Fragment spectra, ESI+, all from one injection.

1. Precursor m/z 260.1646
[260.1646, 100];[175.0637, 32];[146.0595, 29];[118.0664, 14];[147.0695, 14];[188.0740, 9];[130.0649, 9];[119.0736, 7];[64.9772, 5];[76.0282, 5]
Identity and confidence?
[M+H]+ of C16H21NO2; best candidate, uncertain: 2-heptyl-3-hydroxy-4(1H)-Quinolone, CCCCCCCc1nc2ccccc2c(O)c1O. Likely class: Quinolines and derivatives. A better scan would help confirm this. RT = 21.6 min.
Possible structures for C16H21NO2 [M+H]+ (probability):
- 0.66 2-heptyl-3-hydroxy-4(1H)-Quinolone, CCCCCCCc1nc2ccccc2c(O)c1O
- 0.34 not listed
Peak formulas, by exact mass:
- 119.0736: C8H9N+•
- 130.0649: C9H8N+
- 146.0595: C9H8NO+
- 175.0637: C10H9NO2+•
- 260.1646: C16H22NO2+ (precursor)

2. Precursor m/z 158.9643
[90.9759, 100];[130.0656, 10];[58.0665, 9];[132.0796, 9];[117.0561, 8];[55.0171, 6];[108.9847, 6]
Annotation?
Reads as inorganic or metal-containing ion. RT = 21.6 min

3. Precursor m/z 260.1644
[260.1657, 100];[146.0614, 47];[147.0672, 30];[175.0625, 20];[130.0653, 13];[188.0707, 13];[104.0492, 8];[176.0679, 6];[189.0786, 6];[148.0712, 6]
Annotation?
The ion is C16H22NO2+. Likely class: Quinolines and derivatives. A better scan would help confirm this. RT = 21.6 min.
Peak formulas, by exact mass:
- 104.0492: C7H6N+
- 130.0653: C9H8N+
- 147.0672: C9H9NO+•
- 175.0625: C10H9NO2+•
- 188.0707: C11H10NO2+ loss of C5H12
- 189.0786: C11H11NO2+•
- 260.1657: C16H22NO2+ (precursor)

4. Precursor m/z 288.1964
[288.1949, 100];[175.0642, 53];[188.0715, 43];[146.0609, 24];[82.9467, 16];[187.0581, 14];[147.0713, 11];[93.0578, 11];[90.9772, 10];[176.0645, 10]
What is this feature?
The ion is C18H26NO2+. A better scan would help confirm this. RT = 21.6 min

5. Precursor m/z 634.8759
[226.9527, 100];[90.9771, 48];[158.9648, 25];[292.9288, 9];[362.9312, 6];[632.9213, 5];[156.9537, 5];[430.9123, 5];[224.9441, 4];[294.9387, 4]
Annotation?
Reads as inorganic or metal-containing ion. RT = 21.6 min

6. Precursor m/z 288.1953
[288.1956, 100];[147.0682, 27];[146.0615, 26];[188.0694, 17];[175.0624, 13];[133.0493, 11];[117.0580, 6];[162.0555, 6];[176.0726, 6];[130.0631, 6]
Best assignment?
The ion is C18H26NO2+. A better scan would help confirm this. RT = 21.6 min

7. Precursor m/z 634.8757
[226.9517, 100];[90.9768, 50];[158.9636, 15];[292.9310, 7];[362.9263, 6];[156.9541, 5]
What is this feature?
Reads as inorganic or metal-containing ion. RT = 21.7 min

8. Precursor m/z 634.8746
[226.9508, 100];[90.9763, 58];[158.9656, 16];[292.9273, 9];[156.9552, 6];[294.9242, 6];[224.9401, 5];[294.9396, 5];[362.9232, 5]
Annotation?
Reads as inorganic or metal-containing ion. RT = 21.7 min

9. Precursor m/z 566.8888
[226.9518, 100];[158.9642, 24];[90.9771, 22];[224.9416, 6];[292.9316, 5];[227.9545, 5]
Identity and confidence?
Reads as inorganic or metal-containing ion. RT = 21.7 min

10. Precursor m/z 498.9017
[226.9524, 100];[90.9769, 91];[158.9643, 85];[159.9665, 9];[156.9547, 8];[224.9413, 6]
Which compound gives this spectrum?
Likely salt cluster ion: C7H3O10F6Na6+. RT = 21.7 min

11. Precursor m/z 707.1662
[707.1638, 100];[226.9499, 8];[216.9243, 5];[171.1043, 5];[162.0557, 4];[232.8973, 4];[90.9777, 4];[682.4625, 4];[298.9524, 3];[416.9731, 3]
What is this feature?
Not annotated. RT = 21.7 min

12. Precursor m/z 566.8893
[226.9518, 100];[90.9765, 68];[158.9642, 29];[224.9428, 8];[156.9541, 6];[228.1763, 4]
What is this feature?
Reads as inorganic or metal-containing ion. RT = 21.7 min

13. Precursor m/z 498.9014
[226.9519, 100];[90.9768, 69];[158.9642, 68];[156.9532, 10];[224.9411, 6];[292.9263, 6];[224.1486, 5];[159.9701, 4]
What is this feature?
Likely salt cluster ion: C7H3O10F6Na6+. RT = 21.7 min

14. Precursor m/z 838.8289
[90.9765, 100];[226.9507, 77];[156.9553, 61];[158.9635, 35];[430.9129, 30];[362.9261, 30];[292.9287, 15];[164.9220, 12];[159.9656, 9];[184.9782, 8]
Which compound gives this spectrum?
Not annotated. RT = 21.7 min

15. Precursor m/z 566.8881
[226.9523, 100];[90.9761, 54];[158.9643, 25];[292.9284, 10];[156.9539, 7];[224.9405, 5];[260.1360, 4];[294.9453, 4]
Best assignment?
Reads as inorganic or metal-containing ion. RT = 21.7 min

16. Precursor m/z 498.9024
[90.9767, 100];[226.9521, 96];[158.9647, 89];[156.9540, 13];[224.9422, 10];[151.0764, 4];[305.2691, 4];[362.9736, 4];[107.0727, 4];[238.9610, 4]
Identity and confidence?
Likely salt cluster ion: C7H3O10F6Na6+. RT = 21.7 min

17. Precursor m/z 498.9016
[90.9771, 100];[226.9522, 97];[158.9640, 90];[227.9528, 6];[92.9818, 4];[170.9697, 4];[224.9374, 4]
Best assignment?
Likely salt cluster ion: C7H3O10F6Na6+. RT = 21.7 min

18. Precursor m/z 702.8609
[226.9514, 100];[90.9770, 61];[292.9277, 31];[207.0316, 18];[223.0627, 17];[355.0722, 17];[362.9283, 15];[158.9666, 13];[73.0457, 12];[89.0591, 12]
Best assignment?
Likely salt cluster ion: C7H14O21P2Na9+. A better scan would help confirm this. RT = 21.7 min

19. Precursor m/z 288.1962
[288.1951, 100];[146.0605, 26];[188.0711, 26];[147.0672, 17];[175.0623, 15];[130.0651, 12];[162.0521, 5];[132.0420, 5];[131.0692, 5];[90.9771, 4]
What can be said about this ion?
The ion is C18H26NO2+. A better scan would help confirm this. RT = 21.7 min.
Peak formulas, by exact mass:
- 130.0651: C9H8N+
- 146.0605: C9H8NO+
- 147.0672: C9H9NO+•
- 175.0623: C10H9NO2+•
- 188.0711: C11H10NO2+
- 288.1951: C18H26NO2+ (precursor)

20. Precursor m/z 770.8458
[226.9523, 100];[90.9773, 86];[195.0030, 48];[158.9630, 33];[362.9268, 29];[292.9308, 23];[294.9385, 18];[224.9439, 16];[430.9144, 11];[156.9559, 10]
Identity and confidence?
Likely salt cluster ion: C8H15O23P2Na10+. RT = 21.7 min

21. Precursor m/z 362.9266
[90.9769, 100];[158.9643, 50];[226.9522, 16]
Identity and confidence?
Likely salt cluster ion: C5H5O10Na6+. RT = 21.7 min

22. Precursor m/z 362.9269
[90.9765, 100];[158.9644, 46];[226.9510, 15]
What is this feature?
Likely salt cluster ion: C5H5O10Na6+. RT = 21.7 min

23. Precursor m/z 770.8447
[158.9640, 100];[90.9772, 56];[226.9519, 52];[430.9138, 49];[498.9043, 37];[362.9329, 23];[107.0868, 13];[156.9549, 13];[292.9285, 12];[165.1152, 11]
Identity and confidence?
Likely salt cluster ion: C8H15O23P2Na10+. A better scan would help confirm this. RT = 21.8 min

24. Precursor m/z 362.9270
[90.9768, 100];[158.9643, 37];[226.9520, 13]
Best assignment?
Likely salt cluster ion: C5H5O10Na6+. RT = 21.8 min

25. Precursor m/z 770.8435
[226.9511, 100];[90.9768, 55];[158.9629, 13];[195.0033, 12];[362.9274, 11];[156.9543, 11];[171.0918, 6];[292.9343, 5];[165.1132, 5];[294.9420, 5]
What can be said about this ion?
Likely salt cluster ion: C8H15O23P2Na10+. RT = 21.8 min

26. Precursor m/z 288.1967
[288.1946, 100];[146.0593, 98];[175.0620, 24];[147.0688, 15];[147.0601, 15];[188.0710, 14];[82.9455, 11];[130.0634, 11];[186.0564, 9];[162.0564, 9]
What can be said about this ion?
The ion is C18H26NO2+. A better scan would help confirm this. RT = 21.8 min.
Peak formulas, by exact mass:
- 146.0593: C9H8NO+
- 147.0688: C9H9NO+•
- 175.0620: C10H9NO2+•
- 188.0710: C11H10NO2+
- 288.1946: C18H26NO2+ (precursor)

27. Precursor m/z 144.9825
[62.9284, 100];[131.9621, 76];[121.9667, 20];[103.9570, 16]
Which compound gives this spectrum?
Reads as inorganic or metal-containing ion. RT = 21.8 min

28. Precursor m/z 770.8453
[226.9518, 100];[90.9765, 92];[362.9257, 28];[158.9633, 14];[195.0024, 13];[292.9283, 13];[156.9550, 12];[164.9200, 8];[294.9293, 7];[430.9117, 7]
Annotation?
Likely salt cluster ion: C8H15O23P2Na10+. RT = 21.8 min

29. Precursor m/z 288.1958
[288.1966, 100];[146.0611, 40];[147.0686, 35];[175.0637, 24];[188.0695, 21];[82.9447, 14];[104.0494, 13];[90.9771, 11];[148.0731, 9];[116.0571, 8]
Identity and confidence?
The ion is C18H26NO2+. A better scan would help confirm this. RT = 21.8 min.
Peak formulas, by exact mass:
- 104.0494: C7H6N+
- 146.0611: C9H8NO+
- 147.0686: C9H9NO+•
- 175.0637: C10H9NO2+•
- 288.1966: C18H26NO2+ (precursor)

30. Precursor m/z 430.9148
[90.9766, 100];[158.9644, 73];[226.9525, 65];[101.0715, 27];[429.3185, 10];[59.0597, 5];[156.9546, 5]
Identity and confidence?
Likely salt cluster ion: C6H6O12Na7+. RT = 21.8 min

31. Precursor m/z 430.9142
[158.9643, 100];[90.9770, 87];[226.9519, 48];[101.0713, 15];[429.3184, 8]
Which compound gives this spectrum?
Likely salt cluster ion: C6H6O12Na7+. RT = 21.8 min

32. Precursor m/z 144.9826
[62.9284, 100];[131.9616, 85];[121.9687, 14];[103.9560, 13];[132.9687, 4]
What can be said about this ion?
Reads as inorganic or metal-containing ion. RT = 21.8 min

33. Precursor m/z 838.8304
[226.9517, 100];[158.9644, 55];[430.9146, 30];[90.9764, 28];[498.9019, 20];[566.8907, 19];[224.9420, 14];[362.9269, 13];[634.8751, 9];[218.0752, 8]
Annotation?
Likely salt cluster ion: C9H16O25P2Na11+. RT = 21.8 min

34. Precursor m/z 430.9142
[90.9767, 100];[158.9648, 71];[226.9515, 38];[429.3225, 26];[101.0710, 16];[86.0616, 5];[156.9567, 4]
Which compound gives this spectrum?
Likely salt cluster ion: C6H6O12Na7+. RT = 21.8 min

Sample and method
Organism or sample type: Pseudomonas aeruginosa
Mass spectrometer: timsTOF Pro
This injection: extract: methanol; time: grown to OD600 about 2; medium: LB medium; strain: isolate ESP058; material: bacterial cell pellet; method: reversed-phase C18 LC-MS, ESI positive, timsTOF Pro
Title: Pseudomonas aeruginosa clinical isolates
